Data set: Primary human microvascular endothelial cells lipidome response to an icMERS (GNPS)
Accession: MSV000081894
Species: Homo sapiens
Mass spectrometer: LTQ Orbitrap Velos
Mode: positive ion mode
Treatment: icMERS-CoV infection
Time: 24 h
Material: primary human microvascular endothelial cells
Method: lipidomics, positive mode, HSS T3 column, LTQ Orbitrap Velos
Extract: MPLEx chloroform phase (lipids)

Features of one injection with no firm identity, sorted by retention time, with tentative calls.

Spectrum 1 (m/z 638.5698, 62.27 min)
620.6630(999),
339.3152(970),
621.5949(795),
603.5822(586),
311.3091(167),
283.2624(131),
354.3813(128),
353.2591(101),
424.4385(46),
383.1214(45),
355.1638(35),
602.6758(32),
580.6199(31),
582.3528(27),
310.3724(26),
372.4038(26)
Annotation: The ion is C39H76NO5+. A better scan would help confirm this. Much of the strong signal is not assigned to this ion.

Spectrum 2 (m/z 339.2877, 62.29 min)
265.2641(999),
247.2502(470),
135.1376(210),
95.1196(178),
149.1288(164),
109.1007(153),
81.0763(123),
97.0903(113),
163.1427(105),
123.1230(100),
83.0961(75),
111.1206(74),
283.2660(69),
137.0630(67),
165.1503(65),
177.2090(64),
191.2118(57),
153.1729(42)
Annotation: The ion is C21H39O3+. A better scan would help confirm this. Much of the strong signal is not assigned to this ion.

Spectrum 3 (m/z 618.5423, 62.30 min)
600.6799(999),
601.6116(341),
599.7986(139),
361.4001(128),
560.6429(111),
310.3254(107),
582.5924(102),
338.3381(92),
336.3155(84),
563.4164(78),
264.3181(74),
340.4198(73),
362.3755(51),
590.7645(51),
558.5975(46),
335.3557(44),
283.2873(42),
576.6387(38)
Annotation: Tentative composition C39H72NO4+. A better scan would help confirm this.

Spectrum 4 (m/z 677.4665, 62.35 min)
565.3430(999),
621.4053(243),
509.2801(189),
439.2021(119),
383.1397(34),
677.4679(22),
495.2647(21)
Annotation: Tentative composition C43H66O4P+.
Fragment ions: 439.2021 C26H32O4P+; 509.2801 C31H42O4P+; 565.3430 C35H50O4P+; 621.4053 C39H58O4P+; 677.4679 C43H66O4P+ precursor

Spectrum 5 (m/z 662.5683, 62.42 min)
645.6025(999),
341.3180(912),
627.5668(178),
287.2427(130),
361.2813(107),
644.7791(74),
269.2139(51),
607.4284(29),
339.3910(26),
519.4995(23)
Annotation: Tentative composition C41H76NO5+. A better scan would help confirm this. Much of the strong signal is not assigned to this ion.

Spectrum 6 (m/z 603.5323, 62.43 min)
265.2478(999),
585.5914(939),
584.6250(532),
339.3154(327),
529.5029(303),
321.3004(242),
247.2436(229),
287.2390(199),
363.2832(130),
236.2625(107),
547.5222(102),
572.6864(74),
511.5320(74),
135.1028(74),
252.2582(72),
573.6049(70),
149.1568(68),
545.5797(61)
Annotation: Tentative composition C39H71O4+.

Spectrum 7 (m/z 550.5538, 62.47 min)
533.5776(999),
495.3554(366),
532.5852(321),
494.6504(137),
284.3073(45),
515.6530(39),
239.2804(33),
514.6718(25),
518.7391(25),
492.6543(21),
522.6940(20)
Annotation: The ion is C36H72NO2+. A better scan would help confirm this. Much of the strong signal is not assigned to this ion.

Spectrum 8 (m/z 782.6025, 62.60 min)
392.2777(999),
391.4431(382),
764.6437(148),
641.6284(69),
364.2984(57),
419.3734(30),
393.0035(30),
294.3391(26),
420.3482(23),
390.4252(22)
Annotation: Tentative composition C45H85NO7P+.
Fragment ions: 364.2984 C26H38N+; 392.2777 C23H38NO4+

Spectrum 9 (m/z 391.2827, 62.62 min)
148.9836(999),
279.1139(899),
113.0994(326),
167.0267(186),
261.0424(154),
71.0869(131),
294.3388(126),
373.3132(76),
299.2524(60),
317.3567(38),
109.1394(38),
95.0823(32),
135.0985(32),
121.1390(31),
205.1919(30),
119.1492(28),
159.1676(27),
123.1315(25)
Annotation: Tentative composition C24H39O4+. Much of the strong signal is not assigned to this ion.

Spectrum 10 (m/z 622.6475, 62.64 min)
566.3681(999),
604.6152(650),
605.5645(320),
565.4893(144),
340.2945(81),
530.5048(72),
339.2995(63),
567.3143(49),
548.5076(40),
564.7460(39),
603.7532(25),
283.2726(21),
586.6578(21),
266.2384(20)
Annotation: Tentative composition C41H84NO2+. A better scan would help confirm this.

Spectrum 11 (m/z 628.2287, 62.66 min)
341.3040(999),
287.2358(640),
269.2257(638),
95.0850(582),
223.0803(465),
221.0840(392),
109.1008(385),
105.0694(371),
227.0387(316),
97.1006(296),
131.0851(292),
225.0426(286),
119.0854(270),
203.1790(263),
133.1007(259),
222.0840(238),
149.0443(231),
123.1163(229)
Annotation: Low-mass fragments fit 149.0443 C5H9O5+, 133.1007 C10H13+, 131.0851 C10H11+, 123.1163 C9H15+, 119.0854 C9H11+, 109.1008 C8H13+, 105.0694 C8H9+, 97.1006 C7H13+, 95.0850 C7H11+.

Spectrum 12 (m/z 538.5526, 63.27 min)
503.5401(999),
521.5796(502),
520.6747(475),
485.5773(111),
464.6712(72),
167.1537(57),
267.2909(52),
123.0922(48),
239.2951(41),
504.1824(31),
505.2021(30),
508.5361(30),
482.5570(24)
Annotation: Tentative composition C35H72NO2+. A better scan would help confirm this.

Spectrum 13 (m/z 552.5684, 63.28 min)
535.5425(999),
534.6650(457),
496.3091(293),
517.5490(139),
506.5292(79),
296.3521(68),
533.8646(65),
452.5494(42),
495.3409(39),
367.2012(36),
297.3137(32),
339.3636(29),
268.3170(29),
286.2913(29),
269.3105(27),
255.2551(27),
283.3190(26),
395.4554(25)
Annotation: Tentative composition C36H74NO2+. Likely class: Fatty Acyls.
Fragment ions: 506.5292 C34H68NO+; 535.5425 C36H71O2+

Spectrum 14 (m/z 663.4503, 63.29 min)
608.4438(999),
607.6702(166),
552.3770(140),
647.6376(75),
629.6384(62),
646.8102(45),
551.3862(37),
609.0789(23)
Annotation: The ion is C42H64O4P+. A better scan would help confirm this. Much of the strong signal is not assigned to this ion.

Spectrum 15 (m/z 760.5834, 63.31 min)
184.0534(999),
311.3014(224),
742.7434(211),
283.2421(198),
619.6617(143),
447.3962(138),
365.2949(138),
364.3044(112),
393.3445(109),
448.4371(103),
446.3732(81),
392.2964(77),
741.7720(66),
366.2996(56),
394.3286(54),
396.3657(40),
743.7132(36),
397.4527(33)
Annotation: Tentative composition C42H83NO8P+. A better scan would help confirm this.

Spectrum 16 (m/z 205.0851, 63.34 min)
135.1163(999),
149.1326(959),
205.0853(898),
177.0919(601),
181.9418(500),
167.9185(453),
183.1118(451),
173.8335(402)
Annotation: Tentative composition C12H13O3+. A better scan would help confirm this.

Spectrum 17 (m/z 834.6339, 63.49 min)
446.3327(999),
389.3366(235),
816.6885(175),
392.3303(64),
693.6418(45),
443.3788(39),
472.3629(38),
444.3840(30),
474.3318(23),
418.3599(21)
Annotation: The ion is C49H89NO7P+. A better scan would help confirm this.

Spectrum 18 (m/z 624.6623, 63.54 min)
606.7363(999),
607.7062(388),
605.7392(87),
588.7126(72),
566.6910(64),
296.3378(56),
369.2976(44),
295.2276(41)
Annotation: Likely inorganic or metal-containing ion.

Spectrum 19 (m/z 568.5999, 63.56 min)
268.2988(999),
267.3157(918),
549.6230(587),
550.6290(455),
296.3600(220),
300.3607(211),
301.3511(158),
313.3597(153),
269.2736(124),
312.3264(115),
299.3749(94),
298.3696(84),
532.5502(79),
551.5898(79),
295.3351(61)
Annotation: Tentative composition C37H78NO2+.

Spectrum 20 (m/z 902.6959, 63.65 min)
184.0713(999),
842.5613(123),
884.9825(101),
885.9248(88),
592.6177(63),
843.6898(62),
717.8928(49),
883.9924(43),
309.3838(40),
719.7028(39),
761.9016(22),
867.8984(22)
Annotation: Tentative composition C54H97NO7P+.

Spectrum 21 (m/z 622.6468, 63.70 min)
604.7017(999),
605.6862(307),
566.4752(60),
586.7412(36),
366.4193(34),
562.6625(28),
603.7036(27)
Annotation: Tentative composition C41H84NO2+.

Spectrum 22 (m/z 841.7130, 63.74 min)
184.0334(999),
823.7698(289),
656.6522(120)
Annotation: Tentative composition C49H98N2O6P+. A better scan would help confirm this. Much of the strong signal is not assigned to this ion.

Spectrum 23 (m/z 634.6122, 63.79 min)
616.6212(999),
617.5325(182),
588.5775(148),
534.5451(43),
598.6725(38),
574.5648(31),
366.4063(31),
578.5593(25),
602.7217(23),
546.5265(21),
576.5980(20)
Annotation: Likely inorganic or metal-containing ion.

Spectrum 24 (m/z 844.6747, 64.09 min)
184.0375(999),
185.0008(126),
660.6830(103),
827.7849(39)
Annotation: Tentative composition C48H95NO8P+.

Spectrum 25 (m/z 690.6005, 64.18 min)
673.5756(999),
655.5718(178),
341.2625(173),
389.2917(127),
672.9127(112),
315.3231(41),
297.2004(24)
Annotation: Likely formula C43H76O5 ([M+NH4]+, ion C43H80NO5+). Likely class: Glycerolipids.
Fragment ions: 389.2917 C24H39NO3+•; 673.5756 C43H77O5+
